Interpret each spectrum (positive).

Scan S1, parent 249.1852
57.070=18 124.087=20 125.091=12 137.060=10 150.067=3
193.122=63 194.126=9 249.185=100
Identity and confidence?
Likely 3',5'-Bis(tert-butyl)-4'-hydroxyacetophenone, CC(=O)c1cc(C(C)(C)C)c(O)c(C(C)(C)C)c1 (C16H24O2, [M+H]+). Confidence 0.71. Observed at 312 s.
Candidates for C16H24O2 [M+H]+, with the chance of each: 71% 3',5'-Bis(tert-butyl)-4'-hydroxyacetophenone, CC(=O)c1cc(C(C)(C)C)c(O)c(C(C)(C)C)c1 | 6% methyl 3,5-ditert-butylbenzoate, COC(=O)c1cc(C(C)(C)C)cc(C(C)(C)C)c1 | 4% 3,5-ditert-butyl-2-methoxybenzaldehyde, COc1c(C=O)cc(C(C)(C)C)cc1C(C)(C)C | 19% not listed
Fragment ions: 57.070 = C4H9+ (piece *C(C)(C)C) | 137.060 = C8H9O2+ | 193.122 = C12H17O2+ (piece *c1cc(C(C)=O)cc(C(C)(C)C)c1O) | 249.185 = precursor

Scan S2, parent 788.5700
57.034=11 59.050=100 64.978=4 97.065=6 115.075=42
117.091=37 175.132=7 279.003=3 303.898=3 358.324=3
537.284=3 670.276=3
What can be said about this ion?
Tentative composition C39H82NO14+. Confidence 0.66. Observed at 313 s.
Fragment ions: 57.034 = C3H5O+ | 59.050 = C3H7O+ | 97.065 = C6H9O+ | 115.075 = C6H11O2+ | 117.091 = C6H13O2+ | 175.132 = C9H19O3+

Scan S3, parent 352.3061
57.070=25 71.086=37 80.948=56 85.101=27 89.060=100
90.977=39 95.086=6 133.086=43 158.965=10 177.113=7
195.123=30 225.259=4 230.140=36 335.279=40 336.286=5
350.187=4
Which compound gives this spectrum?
[M+NH4]+ of C18H38O5; a weak lead is 2-[2-[2-(2-decoxyethoxy)ethoxy]ethoxy]ethanol, CCCCCCCCCCOCCOCCOCCOCCO or something close to it. Class: Organooxygen compounds. Confidence 0.61. Observed at 313 s.
Candidates for C18H38O5 [M+NH4]+, with the chance of each: 61% 2-[2-[2-(2-decoxyethoxy)ethoxy]ethoxy]ethanol, CCCCCCCCCCOCCOCCOCCOCCO | 7% 2-[2-[2-[2-(8-methylnonoxy)ethoxy]ethoxy]ethoxy]ethanol, CC(C)CCCCCCCOCCOCCOCCOCCO | 32% not listed
Fragment ions: 57.070 = C4H9+ | 71.086 = C5H11+ | 85.101 = C6H13+ | 95.086 = C7H11+ | 195.123 = C8H19O5+ | 225.259 = C16H33+ | 335.279 = C18H39O5+

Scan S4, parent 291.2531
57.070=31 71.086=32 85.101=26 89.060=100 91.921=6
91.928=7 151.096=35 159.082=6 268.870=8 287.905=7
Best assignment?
[M+H]+ of C16H34O4; probably 2-[2-(2-decoxyethoxy)ethoxy]ethanol, CCCCCCCCCCOCCOCCOCCO or a near isomer. Class: Organooxygen compounds. Confidence 0.71. Observed at 313 s.
Candidates for C16H34O4 [M+H]+, with the chance of each: 71% 2-[2-(2-decoxyethoxy)ethoxy]ethanol, CCCCCCCCCCOCCOCCOCCO | 3% 2-[2-[2-(8-methylnonoxy)ethoxy]ethoxy]ethanol, CC(C)CCCCCCCOCCOCCOCCO | 26% not listed
Fragment ions: 57.070 = C4H9+ | 71.086 = C5H11+ | 85.101 = C6H13+ | 151.096 = C6H15O4+

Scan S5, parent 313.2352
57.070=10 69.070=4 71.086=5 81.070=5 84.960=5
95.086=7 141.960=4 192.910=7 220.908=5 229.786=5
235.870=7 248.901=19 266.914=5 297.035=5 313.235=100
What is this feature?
Composition C16H34NaO4+; not identified further. Another ion of the same compound would help confirm this. Observed at 313 s.

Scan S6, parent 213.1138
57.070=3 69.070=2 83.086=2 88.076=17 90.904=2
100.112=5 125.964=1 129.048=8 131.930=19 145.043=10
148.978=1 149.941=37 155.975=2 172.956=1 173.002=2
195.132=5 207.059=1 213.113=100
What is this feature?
Tentative composition C12H13N4+. Another ion of the same compound would help confirm this. Observed at 314 s.

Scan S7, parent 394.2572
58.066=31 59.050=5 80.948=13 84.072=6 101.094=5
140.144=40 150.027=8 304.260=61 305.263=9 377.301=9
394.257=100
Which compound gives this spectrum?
Tentative composition C20H37NNaO5+. Confidence 0.58. Observed at 314 s.
Fragment ions: 58.066 = C3H8N+ | 59.050 = C3H7O+ | 140.144 = C9H18N+ | 304.260 = C18H35NNaO+ | 394.257 = precursor

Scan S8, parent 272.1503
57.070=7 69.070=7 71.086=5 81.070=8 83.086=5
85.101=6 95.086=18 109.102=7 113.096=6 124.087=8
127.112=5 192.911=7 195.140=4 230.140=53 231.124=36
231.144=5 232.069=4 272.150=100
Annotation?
Tentative composition C14H18N5O+. Another ion of the same compound would help confirm this. Confidence 0.86. Observed at 314 s.
Fragment ions: 57.070 = C4H9+ | 69.070 = C5H9+ | 71.086 = C5H11+ | 81.070 = C6H9+ | 83.086 = C6H11+ | 85.101 = C6H13+ | 95.086 = C7H11+ | 109.102 = C8H13+ | 113.096 = C7H13O+ | 124.087 = C6H10N3+ | 127.112 = C8H15O+ | 230.140 = C12H16N5+ | 231.124 = C12H15N4O+ | 272.150 = precursor

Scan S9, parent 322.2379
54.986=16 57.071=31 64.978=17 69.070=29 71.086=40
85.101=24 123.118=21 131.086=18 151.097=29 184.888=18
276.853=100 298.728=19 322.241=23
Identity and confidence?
Tentative composition C19H32NO3+. Observed at 315 s.

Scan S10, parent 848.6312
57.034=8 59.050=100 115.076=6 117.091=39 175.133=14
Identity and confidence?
Likely CC(O)COC(C)COC(C)COC(C)COC(C)COC(C)COC(C)COC(C)COC(C)COC(C)COC(C)COC(C)COC(C)COC(C)CO (C42H86O15, [M+NH4]+). Class: Organooxygen compounds. Confidence 0.77. Observed at 315 s.
Candidates for C42H86O15 [M+NH4]+, with the chance of each: 77% CC(O)COC(C)COC(C)COC(C)COC(C)COC(C)COC(C)COC(C)COC(C)COC(C)COC(C)COC(C)COC(C)COC(C)CO | 23% not listed
Fragment ions: 57.034 = C3H5O+ | 59.050 = C3H7O+ | 115.076 = C6H11O2+ | 117.091 = C6H13O2+ | 175.133 = C9H19O3+

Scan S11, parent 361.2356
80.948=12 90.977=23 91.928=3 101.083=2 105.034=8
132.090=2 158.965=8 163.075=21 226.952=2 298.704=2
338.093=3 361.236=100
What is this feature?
Tentative composition C20H34NaO4+. This scan alone may not settle the call. Observed at 315 s.

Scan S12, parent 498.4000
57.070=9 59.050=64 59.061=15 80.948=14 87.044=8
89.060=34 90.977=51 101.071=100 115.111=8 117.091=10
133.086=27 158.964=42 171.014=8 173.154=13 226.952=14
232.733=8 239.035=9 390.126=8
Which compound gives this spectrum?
Tentative composition C25H56NO8+. This scan alone may not settle the call. Some main peaks are unassigned, so the spectrum may be mixed. Observed at 315 s.

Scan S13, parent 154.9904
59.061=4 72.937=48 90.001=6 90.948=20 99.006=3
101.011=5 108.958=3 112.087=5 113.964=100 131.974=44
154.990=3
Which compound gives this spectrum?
Reads as inorganic or metal-containing ion. Confidence 0.80. Observed at 316 s.

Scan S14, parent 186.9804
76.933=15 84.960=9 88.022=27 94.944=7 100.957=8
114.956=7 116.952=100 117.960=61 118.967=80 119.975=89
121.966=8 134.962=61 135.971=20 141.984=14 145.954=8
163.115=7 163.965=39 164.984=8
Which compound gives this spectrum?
Reads as inorganic or metal-containing ion. Confidence 0.80. Observed at 317 s.

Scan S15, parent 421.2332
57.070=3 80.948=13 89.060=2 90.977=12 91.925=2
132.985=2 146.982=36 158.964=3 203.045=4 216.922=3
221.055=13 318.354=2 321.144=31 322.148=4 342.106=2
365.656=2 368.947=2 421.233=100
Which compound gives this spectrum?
[M+Na]+ of C18H39O7P; probably Tri(butoxyethyl)phosphate, CCCCOCCOP(=O)(OCCOCCCC)OCCOCCCC or a near isomer. This scan alone may not settle the call. Confidence 0.70. Observed at 318 s.
Candidates for C18H39O7P [M+Na]+, with the chance of each: 40% Tri(butoxyethyl)phosphate, CCCCOCCOP(=O)(OCCOCCCC)OCCOCCCC | 5% tris[2-(2-methylpropoxy)ethyl] phosphate, CC(C)COCCOP(=O)(OCCOCC(C)C)OCCOCC(C)C | 55% not listed
Fragment ions: 57.070 = C4H9+ | 89.060 = C4H9O2+ | 146.982 = C2H5NaO4P+ | 203.045 = C6H13NaO4P+ | 221.055 = C6H15NaO5P+ | 321.144 = C12H27NaO6P+ | 421.233 = precursor

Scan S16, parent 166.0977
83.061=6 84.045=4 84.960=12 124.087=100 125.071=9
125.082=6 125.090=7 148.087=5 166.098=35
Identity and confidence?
Ion C8H12N3O+, likely [M+H]+ of C8H11N3O; structure open. Confidence 0.88. Observed at 318 s.
Candidates for C8H11N3O [M+H]+, with the chance of each: 9% N-(2,5-dimethylpyrimidin-4-yl)acetamide, CC(=O)Nc1nc(C)ncc1C (in silico) | 4% CC(=O)Nc1cnc(C)nc1C (in silico) | 4% CC(=O)Nc1nc(C)cnc1C (in silico) | 83% not listed
Fragment ions: 83.061 = C4H7N2+ | 84.045 = C4H6NO+ | 124.087 = C6H10N3+ | 125.071 = C6H9N2O+ | 148.087 = C8H10N3+ | 166.098 = precursor

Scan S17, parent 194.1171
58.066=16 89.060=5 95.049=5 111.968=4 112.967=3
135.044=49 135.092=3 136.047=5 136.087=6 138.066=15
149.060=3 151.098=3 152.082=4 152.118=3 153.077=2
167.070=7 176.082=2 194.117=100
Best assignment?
Ion C11H16NO2+, likely [M+H]+ of C11H15NO2; structure open. Confidence 0.84. Observed at 319 s.
Fragment ions: 58.066 = C3H8N+ | 95.049 = C6H7O+ | 135.044 = C8H7O2+ | 149.060 = C9H9O2+ | 194.117 = precursor

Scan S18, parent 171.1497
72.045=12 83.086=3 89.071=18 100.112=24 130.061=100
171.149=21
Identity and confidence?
Ion C9H19N2O+, likely [M+H]+ of C9H18N2O; structure open. Some main peaks are unassigned, so the spectrum may be mixed. Observed at 319 s.

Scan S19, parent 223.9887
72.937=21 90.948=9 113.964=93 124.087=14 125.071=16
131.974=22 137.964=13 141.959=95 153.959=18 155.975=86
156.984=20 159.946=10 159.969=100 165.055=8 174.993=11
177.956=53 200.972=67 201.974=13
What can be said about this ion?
Reads as inorganic or metal-containing ion. Confidence 0.80. Observed at 319 s.

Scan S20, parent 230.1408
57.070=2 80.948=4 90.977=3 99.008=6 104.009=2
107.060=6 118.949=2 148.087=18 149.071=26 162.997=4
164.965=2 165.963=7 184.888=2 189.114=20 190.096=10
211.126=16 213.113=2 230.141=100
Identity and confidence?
Tentative composition C12H16N5+. This scan alone may not settle the call. Observed at 319 s.

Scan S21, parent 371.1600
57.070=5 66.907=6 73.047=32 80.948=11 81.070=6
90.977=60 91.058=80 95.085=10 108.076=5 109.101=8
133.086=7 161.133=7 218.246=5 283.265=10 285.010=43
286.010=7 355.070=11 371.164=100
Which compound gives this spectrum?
Reads as metal adduct ion. Confidence 0.85. Observed at 320 s.

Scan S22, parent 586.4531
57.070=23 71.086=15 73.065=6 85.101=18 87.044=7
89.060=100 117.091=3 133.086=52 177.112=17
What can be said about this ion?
[M+NH4]+ of C29H60O10; a weak lead is CCCCCCCCCCCOCCOCCOCCOCCOCCOCCOCCOCCOCCO or something close to it. Class: Organooxygen compounds. Confidence 0.61. Observed at 320 s.
Candidates for C29H60O10 [M+NH4]+, with the chance of each: 61% CCCCCCCCCCCOCCOCCOCCOCCOCCOCCOCCOCCOCCO | 39% not listed
Fragment ions: 57.070 = C4H9+ | 71.086 = C5H11+ | 73.065 = C4H9O+ | 85.101 = C6H13+ | 87.044 = C4H7O2+ | 89.060 = C4H9O2+ | 133.086 = C6H13O3+ | 177.112 = C8H17O4+

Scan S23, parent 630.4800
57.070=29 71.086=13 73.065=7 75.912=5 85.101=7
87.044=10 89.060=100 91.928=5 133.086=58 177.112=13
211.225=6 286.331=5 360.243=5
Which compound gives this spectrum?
[M+NH4]+ of C31H64O11; a weak lead is CCCCCCCCCCCOCCOCCOCCOCCOCCOCCOCCOCCOCCOCCO or something close to it. Class: Organooxygen compounds. Confidence 0.59. Observed at 320 s.
Candidates for C31H64O11 [M+NH4]+, with the chance of each: 59% CCCCCCCCCCCOCCOCCOCCOCCOCCOCCOCCOCCOCCOCCO | 41% not listed
Fragment ions: 57.070 = C4H9+ | 71.086 = C5H11+ | 73.065 = C4H9O+ | 85.101 = C6H13+ | 87.044 = C4H7O2+ | 89.060 = C4H9O2+ | 133.086 = C6H13O3+ | 177.112 = C8H17O4+

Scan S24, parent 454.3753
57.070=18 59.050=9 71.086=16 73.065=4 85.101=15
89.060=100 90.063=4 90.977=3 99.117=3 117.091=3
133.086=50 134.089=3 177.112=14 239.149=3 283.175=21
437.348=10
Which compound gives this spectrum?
[M+NH4]+ of C23H48O7; a weak lead is CCCCCCCCCCCOCCOCCOCCOCCOCCOCCO or something close to it. Confidence 0.67. Observed at 321 s.
Candidates for C23H48O7 [M+NH4]+, with the chance of each: 67% CCCCCCCCCCCOCCOCCOCCOCCOCCOCCO | 33% not listed
Fragment ions: 57.070 = C4H9+ | 59.050 = C3H7O+ | 71.086 = C5H11+ | 85.101 = C6H13+ | 89.060 = C4H9O2+ | 133.086 = C6H13O3+ | 177.112 = C8H17O4+ | 283.175 = C12H27O7+ | 437.348 = C23H49O7+

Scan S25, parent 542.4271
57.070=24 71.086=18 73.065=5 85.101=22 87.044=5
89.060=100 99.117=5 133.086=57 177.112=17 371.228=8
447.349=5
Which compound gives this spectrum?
[M+NH4]+ of C27H56O9; a weak lead is CCCCCCCCCCCOCCOCCOCCOCCOCCOCCOCCOCCO or something close to it. Class: Organooxygen compounds. Confidence 0.60. Observed at 321 s.
Candidates for C27H56O9 [M+NH4]+, with the chance of each: 60% CCCCCCCCCCCOCCOCCOCCOCCOCCOCCOCCOCCO | 40% not listed
Fragment ions: 57.070 = C4H9+ | 71.086 = C5H11+ | 73.065 = C4H9O+ | 85.101 = C6H13+ | 87.044 = C4H7O2+ | 89.060 = C4H9O2+ | 99.117 = C7H15+ | 133.086 = C6H13O3+ | 177.112 = C8H17O4+ | 371.228 = C16H35O9+

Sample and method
MS platform: Q Exactive
Study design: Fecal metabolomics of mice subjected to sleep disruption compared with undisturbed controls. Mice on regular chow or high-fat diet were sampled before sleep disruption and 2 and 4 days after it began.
Run type: blank
Data set: ONR MouseStudy
